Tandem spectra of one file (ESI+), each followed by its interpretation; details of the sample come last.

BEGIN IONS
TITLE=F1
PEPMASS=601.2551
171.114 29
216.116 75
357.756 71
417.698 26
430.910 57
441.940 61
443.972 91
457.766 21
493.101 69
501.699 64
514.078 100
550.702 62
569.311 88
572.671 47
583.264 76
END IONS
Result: Ion formula probably C26H42NaO14+. This ion alone may not settle the call. Retention 4.1 min.

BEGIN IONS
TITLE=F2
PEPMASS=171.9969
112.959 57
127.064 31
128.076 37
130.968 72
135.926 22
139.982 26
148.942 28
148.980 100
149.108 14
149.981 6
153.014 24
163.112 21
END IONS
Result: Likely inorganic or metal-containing ion. A better scan would help confirm this. Estimated probability 0.78. Retention 5.0 min.

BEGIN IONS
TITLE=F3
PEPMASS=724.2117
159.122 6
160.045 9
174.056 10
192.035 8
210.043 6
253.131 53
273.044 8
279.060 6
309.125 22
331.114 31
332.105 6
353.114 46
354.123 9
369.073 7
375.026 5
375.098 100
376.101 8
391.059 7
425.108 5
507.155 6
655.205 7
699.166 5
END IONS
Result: No confident formula. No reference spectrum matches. Retention 3.1 min.

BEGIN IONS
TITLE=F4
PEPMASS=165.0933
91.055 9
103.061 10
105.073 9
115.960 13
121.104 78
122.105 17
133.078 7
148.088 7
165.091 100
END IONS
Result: Ion formula C10H13O2+; adduct and structure open. A better scan would help confirm this. Retention 3.8 min.

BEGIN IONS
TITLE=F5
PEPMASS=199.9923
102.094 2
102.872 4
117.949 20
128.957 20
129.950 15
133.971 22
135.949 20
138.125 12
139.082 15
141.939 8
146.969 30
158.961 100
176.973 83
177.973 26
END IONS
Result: Likely inorganic or metal-containing ion. A better scan would help confirm this. Estimated probability 0.78. Retention 4.1 min.

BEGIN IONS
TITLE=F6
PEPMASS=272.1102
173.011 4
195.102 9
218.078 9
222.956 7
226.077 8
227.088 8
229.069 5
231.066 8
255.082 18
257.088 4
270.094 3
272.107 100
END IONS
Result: Precursor loses NH3 to 255.082, CH3NO to 227.088, 3 H2O to 218.078. Candidate ion formulas, none certain: C13H16F2NO3+ 0.16. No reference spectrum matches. Retention 3.5 min.

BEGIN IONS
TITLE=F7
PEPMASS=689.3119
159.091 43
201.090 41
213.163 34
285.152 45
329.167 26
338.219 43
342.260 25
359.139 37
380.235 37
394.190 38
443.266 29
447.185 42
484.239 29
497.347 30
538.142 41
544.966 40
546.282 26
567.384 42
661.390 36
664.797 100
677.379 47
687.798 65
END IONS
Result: Ion formula probably C30H50NaO16+. This ion alone may not settle the call. Retention 4.1 min.

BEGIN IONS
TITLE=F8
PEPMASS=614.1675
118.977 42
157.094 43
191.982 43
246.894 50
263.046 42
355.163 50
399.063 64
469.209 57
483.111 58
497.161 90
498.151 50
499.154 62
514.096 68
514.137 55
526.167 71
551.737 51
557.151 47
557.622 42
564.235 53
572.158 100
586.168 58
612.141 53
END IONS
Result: Precursor loses CO to 586.168, C2H2O to 572.158. No confident formula. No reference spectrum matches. Retention 5.2 min.

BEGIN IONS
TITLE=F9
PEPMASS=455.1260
114.035 8
160.044 100 C6H10NO2S+
160.096 11 C7H14NO3+
162.038 7 C9H8NS+
176.072 23 C10H10NO2+
179.047 7 C8H7N2O3+
189.071 8
202.034 7
217.066 21
220.042 7
238.052 7
241.032 25 C14H9O2S+
353.351 9
382.399 10
388.837 8
394.814 8
405.122 8
407.298 9
416.095 28
417.098 21
418.085 13
434.762 7
END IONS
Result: Likely Carfecillin, CC1(C)SC2C(NC(=O)C(C(=O)Oc3ccccc3)c3ccccc3)C(=O)N2C1C(=O)O or a close isomer (C23H22N2O6S, [M+H]+). A better scan would help confirm this. Estimated probability 0.76. Retention 5.2 min.
Candidates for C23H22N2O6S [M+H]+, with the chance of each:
- Carfecillin, CC1(C)SC2C(NC(=O)C(C(=O)Oc3ccccc3)c3ccccc3)C(=O)N2C1C(=O)O: 0.76
- other: 0.24

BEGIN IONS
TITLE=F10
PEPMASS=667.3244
155.059 30
173.082 20 C8H13O4+
199.089 21
217.108 97 C10H17O5+
241.117 19
261.136 17 C12H21O6+
323.171 5 C14H27O8+
325.177 31
345.140 17 C12H25O11+
389.168 20 C14H29O12+
433.204 100 C20H33O10+
451.229 26
478.243 24
513.602 6
539.073 23
539.266 26
561.256 13 C26H41O13+
564.948 7
622.019 27
649.295 44
651.299 28
END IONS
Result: Ion C30H51O16+, likely [M+H]+ of C30H50O16; structure open. A better scan would help confirm this. Estimated probability 0.83. Retention 4.1 min.
Candidates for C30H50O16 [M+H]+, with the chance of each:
- O=C(O)CCCCC(=O)OCCOCCOC(=O)CCCCC(=O)OCCOCCOC(=O)CCCCC(=O)OCCOCCO (in silico): 0.12
- other: 0.88

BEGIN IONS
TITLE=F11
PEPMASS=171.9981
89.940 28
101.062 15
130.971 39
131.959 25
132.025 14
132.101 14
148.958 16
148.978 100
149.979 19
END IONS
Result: Likely inorganic or metal-containing ion. A better scan would help confirm this. Estimated probability 0.76. Retention 3.5 min.

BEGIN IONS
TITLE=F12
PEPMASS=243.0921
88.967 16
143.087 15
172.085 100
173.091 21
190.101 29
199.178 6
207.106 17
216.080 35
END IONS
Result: Ion formula probably C12H11N4O2+. A better scan would help confirm this. Retention 3.1 min.

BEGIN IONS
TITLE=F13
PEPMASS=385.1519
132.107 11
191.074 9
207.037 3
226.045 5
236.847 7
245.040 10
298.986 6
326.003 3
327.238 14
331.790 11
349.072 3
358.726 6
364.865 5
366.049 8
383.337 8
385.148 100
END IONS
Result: Ion formula C16H26NaO9+; adduct and structure open. This ion alone may not settle the call. Retention 3.3 min.

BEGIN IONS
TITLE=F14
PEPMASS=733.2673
116.073 5 C5H10NO2+
160.045 22
161.047 5
200.037 4
204.033 4 C7H10NO4S+
208.096 6
217.069 13
218.073 7 C14H8N3+
220.038 4
335.093 15
336.113 4
349.070 4
363.182 4
367.129 100
368.140 16
369.128 10
389.107 4
414.997 4
448.864 5
656.114 8
716.109 6
721.478 6
END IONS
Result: Ion formula probably C34H45N4O10S2+. A better scan would help confirm this. Estimated probability 0.82. Retention 3.6 min.
Candidates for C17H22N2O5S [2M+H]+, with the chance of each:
- COC(=O)C(NC(=O)Cc1ccccc1)C1NC(C(=O)O)C(C)(C)S1: 0.30
- other: 0.70

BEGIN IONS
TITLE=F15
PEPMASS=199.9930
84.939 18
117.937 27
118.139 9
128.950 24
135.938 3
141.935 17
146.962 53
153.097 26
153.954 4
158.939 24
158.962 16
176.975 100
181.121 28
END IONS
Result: Likely inorganic or metal-containing ion. A better scan would help confirm this. Estimated probability 0.76. Retention 3.7 min.

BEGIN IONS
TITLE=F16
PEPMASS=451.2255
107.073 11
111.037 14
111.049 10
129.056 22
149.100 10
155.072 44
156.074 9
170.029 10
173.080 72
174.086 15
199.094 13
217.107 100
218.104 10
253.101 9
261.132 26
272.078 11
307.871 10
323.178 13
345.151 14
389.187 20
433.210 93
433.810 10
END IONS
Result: Precursor loses H2O to 433.210. No confident formula. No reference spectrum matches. Retention 3.5 min.

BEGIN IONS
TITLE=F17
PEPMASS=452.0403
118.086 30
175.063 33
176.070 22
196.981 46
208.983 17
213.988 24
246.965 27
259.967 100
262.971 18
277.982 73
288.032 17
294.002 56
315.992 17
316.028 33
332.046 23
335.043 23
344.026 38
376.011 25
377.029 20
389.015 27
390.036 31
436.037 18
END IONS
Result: By mass alone: 118.086 C5H12NO2+. No confident formula. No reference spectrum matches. Retention 3.7 min.

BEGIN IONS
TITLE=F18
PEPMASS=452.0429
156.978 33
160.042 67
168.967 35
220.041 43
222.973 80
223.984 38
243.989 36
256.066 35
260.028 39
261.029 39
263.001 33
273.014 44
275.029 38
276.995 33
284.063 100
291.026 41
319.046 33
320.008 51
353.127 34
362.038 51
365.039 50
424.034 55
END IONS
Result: Candidate ion formulas, none certain: C17H14N3O10S+ 0.26. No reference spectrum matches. Retention 3.1 min.

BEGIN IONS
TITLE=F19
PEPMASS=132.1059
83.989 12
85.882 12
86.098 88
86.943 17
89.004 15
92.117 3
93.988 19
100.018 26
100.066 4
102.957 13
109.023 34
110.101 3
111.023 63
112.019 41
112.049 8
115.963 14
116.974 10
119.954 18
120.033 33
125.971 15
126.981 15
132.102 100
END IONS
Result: No confident formula. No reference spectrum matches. Retention 5.2 min.

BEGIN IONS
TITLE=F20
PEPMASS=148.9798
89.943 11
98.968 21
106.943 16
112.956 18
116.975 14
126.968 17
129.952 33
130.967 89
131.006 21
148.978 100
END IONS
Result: Likely inorganic or metal-containing ion. A better scan would help confirm this. Estimated probability 0.64. Retention 3.7 min.

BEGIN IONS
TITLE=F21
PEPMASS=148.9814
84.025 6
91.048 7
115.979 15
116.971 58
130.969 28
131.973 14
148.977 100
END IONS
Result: Likely inorganic or metal-containing ion. A better scan would help confirm this. Estimated probability 0.78. Retention 3.4 min.

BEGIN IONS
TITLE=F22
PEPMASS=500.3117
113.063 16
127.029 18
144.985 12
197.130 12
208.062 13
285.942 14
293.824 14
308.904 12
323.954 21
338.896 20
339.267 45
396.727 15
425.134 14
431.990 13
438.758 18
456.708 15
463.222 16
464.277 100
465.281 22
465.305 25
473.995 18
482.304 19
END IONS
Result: Ion formula probably C26H46NO6S+. A better scan would help confirm this. Much of the strong signal is not assigned to this ion. Retention 5.3 min.

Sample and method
Species: Homo sapiens
MS platform: maXis
Study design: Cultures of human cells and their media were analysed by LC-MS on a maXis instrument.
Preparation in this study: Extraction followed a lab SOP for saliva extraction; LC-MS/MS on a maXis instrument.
Sample metadata: material: cell culture; method: maXis
Title: Human cell cultures
Keywords: cell cultures, media
Repository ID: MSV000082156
